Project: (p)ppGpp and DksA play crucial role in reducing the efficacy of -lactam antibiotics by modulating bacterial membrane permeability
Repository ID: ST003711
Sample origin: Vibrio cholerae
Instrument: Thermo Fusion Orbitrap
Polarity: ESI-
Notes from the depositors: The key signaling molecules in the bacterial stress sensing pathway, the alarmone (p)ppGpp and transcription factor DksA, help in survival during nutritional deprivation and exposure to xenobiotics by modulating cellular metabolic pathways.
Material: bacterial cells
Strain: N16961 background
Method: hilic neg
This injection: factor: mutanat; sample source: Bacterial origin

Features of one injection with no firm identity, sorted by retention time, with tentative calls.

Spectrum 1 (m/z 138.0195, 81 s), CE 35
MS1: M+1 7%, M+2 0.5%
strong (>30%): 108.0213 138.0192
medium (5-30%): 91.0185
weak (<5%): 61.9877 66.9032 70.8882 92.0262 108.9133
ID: Likely formula C6H5NO3 ([M-H]-, ion C6H4NO3-).

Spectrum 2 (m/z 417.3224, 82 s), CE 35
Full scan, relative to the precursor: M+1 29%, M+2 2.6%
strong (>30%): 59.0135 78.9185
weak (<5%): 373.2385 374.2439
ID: Ion formula probably C23H45O6-. Estimated probability 0.66.
Annotated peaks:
- 59.0135 = C2H3O2-

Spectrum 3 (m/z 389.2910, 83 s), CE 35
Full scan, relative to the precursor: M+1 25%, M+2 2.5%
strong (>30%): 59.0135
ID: Ion formula probably C21H41O6-. Estimated probability 0.80.
Annotated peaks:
- 59.0135 = C2H3O2-

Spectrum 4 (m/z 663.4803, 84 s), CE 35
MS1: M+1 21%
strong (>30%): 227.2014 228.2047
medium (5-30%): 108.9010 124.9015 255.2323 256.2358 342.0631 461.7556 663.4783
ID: [M-H]- of PE 30:0, C35H70NO8P. What was isolated is the M+1 isotope of that ion. Estimated probability 0.92.

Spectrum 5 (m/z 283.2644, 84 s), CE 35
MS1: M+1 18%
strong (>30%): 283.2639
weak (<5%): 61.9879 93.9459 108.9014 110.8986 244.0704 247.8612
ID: Ion formula probably C18H35O2-.

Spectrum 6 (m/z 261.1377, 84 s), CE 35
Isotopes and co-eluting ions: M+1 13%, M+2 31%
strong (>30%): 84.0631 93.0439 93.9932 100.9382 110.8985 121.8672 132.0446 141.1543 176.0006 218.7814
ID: Ion formula probably C12H22ClN2O2-. Another ion of the same compound would help confirm this. Much of the strong signal is not assigned to this ion.

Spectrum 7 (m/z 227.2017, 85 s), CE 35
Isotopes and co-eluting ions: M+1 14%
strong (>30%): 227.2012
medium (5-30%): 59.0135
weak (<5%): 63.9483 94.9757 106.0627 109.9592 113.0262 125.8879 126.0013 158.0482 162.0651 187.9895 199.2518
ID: The ion is C14H27O2-. Possibly formed in the source.

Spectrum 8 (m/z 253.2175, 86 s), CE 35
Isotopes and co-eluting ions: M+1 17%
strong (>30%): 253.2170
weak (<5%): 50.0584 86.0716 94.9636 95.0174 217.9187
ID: Ion formula probably C16H29O2-. Possibly formed in the source.

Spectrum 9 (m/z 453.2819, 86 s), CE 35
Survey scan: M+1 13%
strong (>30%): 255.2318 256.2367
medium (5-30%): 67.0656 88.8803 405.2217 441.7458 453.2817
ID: The ion is C21H43NO7P-. What was isolated is the M+1 isotope of that ion.

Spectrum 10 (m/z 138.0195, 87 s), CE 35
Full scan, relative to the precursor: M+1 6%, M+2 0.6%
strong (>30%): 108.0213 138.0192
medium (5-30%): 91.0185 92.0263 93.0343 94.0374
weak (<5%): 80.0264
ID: Likely formula C6H5NO3 ([M-H]-, ion C6H4NO3-).

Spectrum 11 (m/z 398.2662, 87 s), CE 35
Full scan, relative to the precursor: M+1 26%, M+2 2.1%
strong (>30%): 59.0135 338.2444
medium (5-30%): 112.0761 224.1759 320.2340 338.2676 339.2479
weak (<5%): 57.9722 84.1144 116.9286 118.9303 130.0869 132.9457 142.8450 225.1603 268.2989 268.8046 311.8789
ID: Ion formula probably C20H36N3O5-. Estimated probability 0.89.
Annotated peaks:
- 59.0135 = C2H3O2-
- 112.0761 = C6H10NO-
- 130.0869 = C6H12NO2-
- 224.1759 = C12H22N3O-
- 320.2340 = C18H30N3O2- (C2H6O3 lost)
- 338.2444 = C18H32N3O3- (C2H4O2 lost)

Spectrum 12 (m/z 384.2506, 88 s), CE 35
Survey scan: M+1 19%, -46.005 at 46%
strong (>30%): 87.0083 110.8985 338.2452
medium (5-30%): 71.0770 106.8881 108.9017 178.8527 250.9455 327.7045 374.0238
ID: The ion is C19H34N3O5-. This scan alone may not settle the call. Much of the strong signal is not assigned to this ion.

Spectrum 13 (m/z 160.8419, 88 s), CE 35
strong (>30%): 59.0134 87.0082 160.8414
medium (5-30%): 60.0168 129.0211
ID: Likely inorganic or metal-containing ion. This scan alone may not settle the call. Estimated probability 0.78.

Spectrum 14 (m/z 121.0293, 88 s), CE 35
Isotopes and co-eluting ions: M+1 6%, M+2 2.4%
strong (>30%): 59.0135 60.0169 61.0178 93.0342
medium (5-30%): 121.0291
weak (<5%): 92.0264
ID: Likely formula C7H6O2 ([M-H]-, ion C7H5O2-).

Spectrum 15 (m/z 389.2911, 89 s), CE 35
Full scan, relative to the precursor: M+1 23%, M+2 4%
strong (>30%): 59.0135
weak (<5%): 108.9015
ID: Ion formula probably C21H41O6-. Estimated probability 0.80.
Annotated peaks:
- 59.0135 = C2H3O2-

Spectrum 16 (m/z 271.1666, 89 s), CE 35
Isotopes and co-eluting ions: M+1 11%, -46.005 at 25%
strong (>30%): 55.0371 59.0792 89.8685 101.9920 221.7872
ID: The ion is C13H23N2O4-. This scan alone may not settle the call. Much of the strong signal is not assigned to this ion.

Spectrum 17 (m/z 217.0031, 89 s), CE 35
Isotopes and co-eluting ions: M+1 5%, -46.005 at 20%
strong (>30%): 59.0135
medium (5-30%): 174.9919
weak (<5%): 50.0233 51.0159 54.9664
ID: Neutral losses: C2H2O to 174.9919. Tentative formulas, best first: C4H11O6P2- 0.12.

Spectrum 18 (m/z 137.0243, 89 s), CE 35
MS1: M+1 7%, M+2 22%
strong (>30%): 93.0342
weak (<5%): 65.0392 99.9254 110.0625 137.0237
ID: Likely formula C7H6O3 ([M-H]-, ion C7H5O3-). Likely class: Benzene and substituted derivatives. Estimated probability 0.95.
Chance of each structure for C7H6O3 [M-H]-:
- Salicylic acid, O=C(O)c1ccccc1O (30%)
- 4-Hydroxybenzoic acid, O=C(O)c1ccc(O)cc1 (7%)
- 3,4-Dihydroxybenzaldehyde, O=Cc1ccc(O)c(O)c1 (4%)
- none of these (59%)
Annotated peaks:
- 93.0342 = C6H5O- (CO2 lost)
- 137.0237 = C7H5O3- precursor

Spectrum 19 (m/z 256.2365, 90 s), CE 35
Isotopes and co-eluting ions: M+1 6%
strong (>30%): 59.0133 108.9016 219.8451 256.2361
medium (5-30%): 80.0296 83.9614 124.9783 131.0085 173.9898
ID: The ion is C16H31O2-. What was isolated is the M+1 isotope of that ion.

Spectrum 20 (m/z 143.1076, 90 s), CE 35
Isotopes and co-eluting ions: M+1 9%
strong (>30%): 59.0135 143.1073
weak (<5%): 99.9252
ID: Likely formula C8H16O2 ([M-H]-, ion C8H15O2-). Estimated probability 0.75.
Chance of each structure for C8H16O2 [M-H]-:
- Hexyl acetate, CCCCCCOC(C)=O (25%)
- none of these (75%)
Annotated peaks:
- 59.0135 = C2H3O2- (C6H12 lost)
- 143.1073 = C8H15O2- precursor

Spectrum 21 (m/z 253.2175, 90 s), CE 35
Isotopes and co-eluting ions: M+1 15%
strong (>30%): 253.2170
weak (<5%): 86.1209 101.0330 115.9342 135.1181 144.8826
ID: Ion formula probably C16H29O2-.

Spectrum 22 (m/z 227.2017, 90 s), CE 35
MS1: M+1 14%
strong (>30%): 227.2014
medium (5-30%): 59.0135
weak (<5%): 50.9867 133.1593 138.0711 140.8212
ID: Likely formula C14H28O2 ([M-H]-, ion C14H27O2-). Estimated probability 0.74.
Chance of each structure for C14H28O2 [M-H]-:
- Dodecyl acetate, CCCCCCCCCCCCOC(C)=O (12%)
- none of these (88%)
Annotated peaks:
- 59.0135 = C2H3O2-
- 227.2014 = C14H27O2- precursor

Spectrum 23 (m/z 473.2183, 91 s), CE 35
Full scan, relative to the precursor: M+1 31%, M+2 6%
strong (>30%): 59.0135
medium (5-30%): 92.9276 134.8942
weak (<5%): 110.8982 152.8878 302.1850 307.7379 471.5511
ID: Ion formula probably C26H33O8-. This scan alone may not settle the call. Estimated probability 0.71.
Annotated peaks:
- 59.0135 = C2H3O2-

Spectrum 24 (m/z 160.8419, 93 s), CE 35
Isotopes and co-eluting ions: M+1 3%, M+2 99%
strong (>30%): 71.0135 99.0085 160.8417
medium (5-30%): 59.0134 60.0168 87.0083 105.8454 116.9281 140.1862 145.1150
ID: Likely inorganic or metal-containing ion. This scan alone may not settle the call. Estimated probability 0.78.

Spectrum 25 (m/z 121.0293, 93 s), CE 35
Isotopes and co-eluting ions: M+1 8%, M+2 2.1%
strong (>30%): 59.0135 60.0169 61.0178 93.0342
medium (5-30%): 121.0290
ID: Likely formula C7H6O2 ([M-H]-, ion C7H5O2-).
